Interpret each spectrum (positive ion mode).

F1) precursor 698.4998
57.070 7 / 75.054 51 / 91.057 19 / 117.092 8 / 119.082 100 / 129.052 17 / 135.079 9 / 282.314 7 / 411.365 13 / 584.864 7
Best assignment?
By mass alone: 75.054 C2H7N2O+, 57.070 C4H9+. Retention 1797 s.

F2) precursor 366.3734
55.013 39 / 57.070 67 <C4H9+> / 69.069 100 <C5H9+> / 83.084 74 <C6H11+> / 85.062 28 / 85.103 85 <C6H13+> / 95.084 62 <C7H11+> / 107.085 55 <C8H11+> / 128.108 71 <C7H14NO+> / 219.209 49
Which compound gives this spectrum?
Best ion formula, uncertain: C24H48NO+. Retention 1800 s.

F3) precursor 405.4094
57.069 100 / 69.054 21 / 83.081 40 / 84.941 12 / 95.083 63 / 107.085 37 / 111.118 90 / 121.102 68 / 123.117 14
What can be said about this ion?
Ranked ion formulas (unconfirmed): C28H53O+ (score 0.76, explains 63%). Assuming C28H53O+: assigned ions: 123.117 C9H15+, 121.102 C9H13+, 111.118 C8H15+, 107.085 C8H11+, 57.069 C4H9+. Retention 1801 s.

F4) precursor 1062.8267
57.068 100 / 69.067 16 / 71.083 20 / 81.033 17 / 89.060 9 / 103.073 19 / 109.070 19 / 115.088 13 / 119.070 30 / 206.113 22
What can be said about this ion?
By mass alone: 115.088 C5H11N2O+, 89.060 C4H9O2+, 57.068 C4H9+. Retention 1803 s.

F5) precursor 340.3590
57.070 50 <C4H9+> / 71.051 17 <C4H7O+> / 71.092 8 / 111.074 11 / 247.103 12 / 340.357 100 <C22H46NO+ precursor>
Annotation?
Best ion formula, uncertain: C22H46NO+. Retention 1807 s.

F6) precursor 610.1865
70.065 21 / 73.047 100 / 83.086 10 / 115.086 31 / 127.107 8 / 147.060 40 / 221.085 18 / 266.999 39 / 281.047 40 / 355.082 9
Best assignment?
By mass alone: 115.086 C5H11N2O+, 83.086 C6H11+, 70.065 C4H8N+. Retention 1812 s.

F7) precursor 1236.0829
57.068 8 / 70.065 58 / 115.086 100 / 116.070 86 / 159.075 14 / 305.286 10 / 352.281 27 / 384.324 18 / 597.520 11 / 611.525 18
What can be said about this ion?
By mass alone: 116.070 C5H10NO2+, 115.086 C5H11N2O+, 70.065 C4H8N+, 57.068 C4H9+. Retention 1814 s.

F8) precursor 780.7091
57.069 100 <C4H9+> / 71.086 15 <C5H11+> / 121.106 39 / 199.134 32 <C11H19O3+> / 205.186 52 / 209.197 52 / 481.422 6 <C30H57O4+>
Annotation?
Best ion formula, uncertain: C48H94NO6+. Retention 1817 s.
Ranked candidates for C48H90O6 [M+NH4]+: tris(11-methyldodecyl) cyclohexane-1,3,5-tricarboxylate, CC(C)CCCCCCCCCCOC(=O)C1CC(C(=O)OCCCCCCCCCCC(C)C)CC(C(=O)OCCCCCCCCCCC(C)C)C1 (11%); not listed (89%)

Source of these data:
Sample origin: Streptomyces sp.
Instrument: 6530A Q-TOF LC/MS
Preparation in this study: Bacterial extracts at 300 ng/uL, 2 uL injection, reverse phase C18 LC, positive electrospray ionization on an Agilent 6530A Q-TOF.
Latitude and longitude as deposited: 26.59 N, 102.03 W
Strain: CC228A
Title: Mexican Actinobacterial Isolates
